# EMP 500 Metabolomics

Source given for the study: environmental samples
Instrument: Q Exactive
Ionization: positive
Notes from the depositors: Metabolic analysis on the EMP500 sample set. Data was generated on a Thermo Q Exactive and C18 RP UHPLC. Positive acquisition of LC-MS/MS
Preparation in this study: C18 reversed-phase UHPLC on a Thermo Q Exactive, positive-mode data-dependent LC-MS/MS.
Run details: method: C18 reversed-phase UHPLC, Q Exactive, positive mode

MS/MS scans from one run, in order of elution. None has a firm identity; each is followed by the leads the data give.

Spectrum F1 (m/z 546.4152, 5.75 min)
81.0701 16 C6H9+
83.0856 8 C6H11+
95.0855 39 C7H11+
109.1012 33 C8H13+
119.0858 7 C9H11+
121.1011 9 C9H13+
123.1169 20 C9H15+
135.1167 7 C10H15+
137.1327 14 C10H17+
149.1324 7 C11H17+
151.1484 16 C11H19+
163.1482 10 C12H19+
175.0753 44 C11H11O2+
177.1638 22 C13H21+
189.0910 24 C12H13O2+
189.1274 10 C13H17O+
189.1630 12 C14H21+
191.1798 7 C14H23+
201.1273 14 C14H17O+
203.1069 8 C13H15O2+
203.1425 9 C14H19O+
203.1792 7 C15H23+
205.1953 21 C15H25+
215.1428 10 C15H19O+
217.1223 8 C14H17O2+
231.1373 14 C15H19O2+
245.1539 10 C16H21O2+
266.0847 13
273.2565 11 C20H33+
367.3000 46 C26H39O+
385.3107 10 C26H41O2+
395.2947 100
396.2988 15
427.3207 41 C28H43O3+
486.3055 13
492.4049 9 C30H54NO4+
-> C33H56NO5+; most likely C33H52O5 as [M+NH4]+. No structure assigned.

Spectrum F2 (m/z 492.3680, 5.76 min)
81.0704 6 C6H9+
85.0649 100 C5H9O+
95.0856 15 C7H11+
99.0805 7 C6H11O+
107.0855 8 C8H11+
109.1012 11 C8H13+
119.0854 11 C9H11+
121.1011 10 C9H13+
123.1167 8 C9H15+
133.1013 9 C10H13+
145.1013 9 C11H13+
147.1168 9 C11H15+
149.1323 8 C11H17+
159.1172 8 C12H15+
163.1483 19 C12H19+
173.1325 8 C13H17+
175.1480 20 C13H19+
177.1639 14 C13H21+
187.1474 8 C14H19+
189.1638 12 C14H21+
191.1798 8 C14H23+
201.1638 7 C15H21+
205.1947 7 C15H25+
251.0477 13
257.2270 6 C19H29+
271.2433 6 C20H31+
283.2416 45 C21H31+
301.2510 10 C21H33O+
307.1092 14
337.2905 6
355.3008 21 C25H39O+
363.1726 30
397.3122 6
415.3188 7 C27H43O3+
419.2350 9
451.3195 25
-> Tentative composition C29H50NO5+.

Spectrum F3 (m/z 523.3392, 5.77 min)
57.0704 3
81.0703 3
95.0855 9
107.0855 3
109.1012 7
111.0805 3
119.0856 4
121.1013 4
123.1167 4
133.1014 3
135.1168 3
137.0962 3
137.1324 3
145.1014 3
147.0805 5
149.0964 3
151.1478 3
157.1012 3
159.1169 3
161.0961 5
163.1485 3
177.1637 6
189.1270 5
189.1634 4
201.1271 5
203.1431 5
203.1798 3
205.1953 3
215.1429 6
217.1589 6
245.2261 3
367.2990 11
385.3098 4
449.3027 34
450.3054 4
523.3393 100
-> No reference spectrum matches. Candidate ion formulas, none certain: C33H47O5+ 0.24. Low-mass fragments fit 163.1485 C12H19+, 159.1169 C12H15+, 157.1012 C12H13+, 151.1478 C11H19+, 149.0964 C10H13O+, 145.1014 C11H13+, 137.1324 C10H17+, 137.0962 C9H13O+, 135.1168 C10H15+, 133.1014 C10H13+, 123.1167 C9H15+, 121.1013 C9H13+, 119.0856 C9H11+, 111.0805 C7H11O+, 109.1012 C8H13+, 107.0855 C8H11+, 95.0855 C7H11+, 81.0703 C6H9+, 57.0704 C4H9+.

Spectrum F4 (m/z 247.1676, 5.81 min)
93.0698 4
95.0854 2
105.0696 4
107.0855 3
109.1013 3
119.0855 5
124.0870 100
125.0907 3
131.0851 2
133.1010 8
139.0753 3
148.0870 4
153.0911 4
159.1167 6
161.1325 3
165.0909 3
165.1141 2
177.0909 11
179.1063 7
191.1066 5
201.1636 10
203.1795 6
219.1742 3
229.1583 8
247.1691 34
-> The ion at 124.0870 would be the monomer if this is a proton-bound dimer. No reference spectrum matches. Formula: undetermined. Low-mass fragments fit 159.1167 C12H15+, 133.1010 C10H13+, 124.0870 C6H10N3+.

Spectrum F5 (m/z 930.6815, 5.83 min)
81.0700 2
95.0855 6 C7H11+
109.1012 7 C8H13+
123.1168 5 C9H15+
135.1167 3
137.1324 4
149.1325 3
151.1481 6 C11H19+
163.1481 3
177.0910 6 C11H13O2+
177.1638 3
179.1066 8 C11H15O2+
191.1066 12 C12H15O2+
193.1223 3
203.1066 4 C13H15O2+
205.1223 4
205.1950 12 C15H25+
217.1224 5 C14H17O2+
219.1381 8 C14H19O2+
219.2108 18 C16H27+
231.1381 3
233.1535 9 C15H21O2+
245.1535 3
247.1691 7 C16H23O2+
259.1688 6 C17H23O2+
273.1844 7 C18H25O2+
287.1997 4 C19H27O2+
301.2151 3
315.2318 2
327.2319 2
397.3102 100 C27H41O2+
398.3135 13
-> C58H92NO8+; most likely C29H44O4 as [2M+NH4]+. No structure assigned. This ion alone may not settle the call.

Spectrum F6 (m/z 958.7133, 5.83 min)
95.0856 3
109.1012 4
151.1482 3
177.0912 3
179.1066 4 C11H15O2+
191.1066 4
205.1953 5 C15H25+
217.1224 3
219.1386 5 C14H19O2+
219.2105 8 C16H27+
233.1541 4
247.1696 3
259.1693 3
273.1849 2
287.1996 3
397.3103 40 C27H41O2+
398.3134 4
492.4044 3
502.3888 100 C31H52NO4+
503.3931 15
-> C60H96NO8+; most likely C30H46O4 as [2M+NH4]+. No structure assigned. This ion alone may not settle the call.

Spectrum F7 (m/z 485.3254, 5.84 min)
69.0700 7 C5H9+
95.0855 12 C7H11+
107.0861 5 C8H11+
109.1012 12 C8H13+
121.1016 9 C9H13+
123.1162 8 C9H15+
133.1017 8 C10H13+
137.1321 6 C10H17+
149.1327 12 C11H17+
151.1483 9 C11H19+
163.1486 8 C12H19+
175.0747 7 C11H11O2+
177.0912 9 C11H13O2+
179.1061 7 C11H15O2+
187.1119 5 C13H15O+
191.1068 23 C12H15O2+
203.1071 9 C13H15O2+
203.1813 6
205.1945 20 C15H25+
217.1213 6 C14H17O2+
219.1380 11 C14H19O2+
219.2108 18 C16H27+
233.1535 6 C15H21O2+
247.1687 8 C16H23O2+
271.0305 5
282.7171 6
393.2795 100 C27H37O2+
394.2859 9
397.3097 75 C27H41O2+
-> C30H45O5+; most likely C30H44O5 as [M+H]+. No structure assigned.

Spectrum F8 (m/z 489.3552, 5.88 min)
51.0803 8
59.0496 10 C3H7O+
69.0702 13 C5H9+
73.0286 46 C3H5O2+
81.0702 8 C6H9+
83.0856 11 C6H11+
88.0756 12
89.0595 14
95.0489 9 C6H7O+
95.0854 41 C7H11+
107.0856 13 C8H11+
109.1010 44 C8H13+
123.1170 13 C9H15+
133.1011 11 C10H13+
137.1323 12 C10H17+
145.1021 8 C11H13+
151.1489 11 C11H19+
158.0047 8
159.0812 12 C11H11O+
159.1169 10 C12H15+
163.1479 14 C12H19+
171.1170 15 C13H15+
177.0917 10 C11H13O2+
177.1639 29 C13H21+
185.1333 17 C14H17+
205.1951 17 C15H25+
215.1790 10 C16H23+
243.2098 9 C18H27+
287.7765 8
335.2723 10
363.8119 8
379.3002 52 C27H39O+
397.3112 43 C27H41O2+
411.3249 100 C28H43O2+
413.3046 9 C27H41O3+
447.3455 8 C28H47O4+
-> Tentative composition C30H49O5+.

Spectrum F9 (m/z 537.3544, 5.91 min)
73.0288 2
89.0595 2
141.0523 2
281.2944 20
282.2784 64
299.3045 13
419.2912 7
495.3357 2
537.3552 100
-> The ion is C32H50NaO5+. This ion alone may not settle the call.

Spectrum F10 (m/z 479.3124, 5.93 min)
57.0701 1 C4H9+
66.9066 1
71.0854 2 C5H11+
80.9480 2
103.0758 2 C5H11O2+
157.1532 1
161.9819 1
184.8895 2
267.9672 2
338.1655 2
373.1891 2
382.0515 2
416.2701 2
416.8191 2
419.2927 15 C27H40NaO2+
459.4037 2
479.3131 100 C29H44NaO4+ (precursor)
-> Tentative composition C29H44NaO4+.
Candidates for C29H44O4 [M+Na]+, with the chance of each: 14% CC(=O)OC1CC2C(CCC3=CC(=O)CCC32C)C2CCC(C(C)CCC(=O)C(C)C)C12C | 9% CC(=O)OC1CC2C(CCC3=CC(=O)CCC32C)C2CCC(C(C)CCC3OC3(C)C)C12C | 4% CC(=O)OC1CCC2(C)C(=CCC3C2CCC2(C)C3CC(=O)C2C(C)C(=O)CCC(C)C)C1 | 73% something else

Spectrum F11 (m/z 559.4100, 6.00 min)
59.0607 24 C2H7N2+
60.0448 8 C2H6NO+
101.0709 100 C4H9N2O+
102.0745 7
-> Tentative composition C33H55N2O5+. This ion alone may not settle the call.

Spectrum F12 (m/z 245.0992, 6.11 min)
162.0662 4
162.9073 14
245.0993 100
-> Tentative composition C9H18NaO6+. This ion alone may not settle the call.

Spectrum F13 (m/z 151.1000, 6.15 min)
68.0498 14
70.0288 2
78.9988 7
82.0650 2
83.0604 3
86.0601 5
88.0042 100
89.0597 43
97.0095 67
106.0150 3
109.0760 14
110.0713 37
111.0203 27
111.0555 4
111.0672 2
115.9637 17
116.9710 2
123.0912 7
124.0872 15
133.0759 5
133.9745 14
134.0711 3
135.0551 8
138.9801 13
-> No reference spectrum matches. Formula: undetermined. Low-mass fragments fit 68.0498 C4H6N+.

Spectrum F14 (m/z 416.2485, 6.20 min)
68.9508 3
73.0286 76 C3H5O2+
80.9480 10
81.0700 4
89.0596 100 C4H9O2+
97.0936 4
119.9480 4
123.1311 5
133.0857 52 C6H13O3+
177.1123 7 C8H17O4+
284.7563 4
371.2281 19 C16H35O9+
399.2217 5 C17H35O10+
-> C17H38NO10+; most likely C17H34O10 as [M+NH4]+. No structure assigned. Likely class: Carboxylic acids and derivatives.
Candidates for C17H34O10 [M+NH4]+, with the chance of each: 21% O=COCCOCCOCCOCCOCCOCCOCCOCCO (in silico) | 79% something else

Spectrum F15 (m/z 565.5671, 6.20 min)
66.9402 4
71.0857 5 C5H11+
96.1070 4
115.0782 5
171.8503 4
281.2948 26 C18H37N2+
282.2778 99 C18H36NO+
283.2830 8
299.3049 24 C18H39N2O+
309.3260 44 C20H41N2+
310.3088 100 C20H40NO+
311.3115 5
321.7589 5
327.3365 24 C20H43N2O+
447.0972 6
565.5671 10 C36H73N2O2+ (precursor)
-> Likely N-[2-(hexadecanoylamino)ethyl]octadecanamide, CCCCCCCCCCCCCCCCCC(=O)NCCNC(=O)CCCCCCCCCCCCCCC or a close isomer (C36H72N2O2, [M+H]+). Likely class: Fatty Acyls.
Candidates for C36H72N2O2 [M+H]+, with the chance of each: 73% N-[2-(hexadecanoylamino)ethyl]octadecanamide, CCCCCCCCCCCCCCCCCC(=O)NCCNC(=O)CCCCCCCCCCCCCCC | 27% something else

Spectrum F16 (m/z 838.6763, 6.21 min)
57.0704 6 C4H9+
60.0448 32 C2H6NO+
67.0546 15 C5H7+
69.0700 4 C5H9+
79.0545 11 C6H7+
81.0700 81 C6H9+
82.0654 4
83.0857 5 C6H11+
91.0544 5 C7H7+
93.0699 6 C7H9+
95.0854 35 C7H11+
96.0808 4 C6H10N+
97.1013 9 C7H13+
105.0698 11 C8H9+
109.1013 14 C8H13+
119.0856 14 C9H11+
121.1009 4 C9H13+
123.1170 14 C9H15+
131.0854 21 C10H11+
133.1011 5 C10H13+
135.1168 5 C10H15+
145.1012 23 C11H13+
147.1168 11 C11H15+
159.1171 16 C12H15+
173.1331 19 C13H17+
179.1799 5 C13H23+
187.1481 6 C14H19+
231.2112 5 C17H27+
245.2259 4 C18H29+
257.2259 100 C19H29+
274.2522 39 C19H32N+
275.2352 20
292.2634 15 C19H34NO+
384.3839 27 C24H50NO2+
480.4402 14 C30H58NO3+
658.6131 5 C43H80NO3+
-> Likely the lipid HexCer 43:3;O3 (C49H91NO9, [M+H]+).
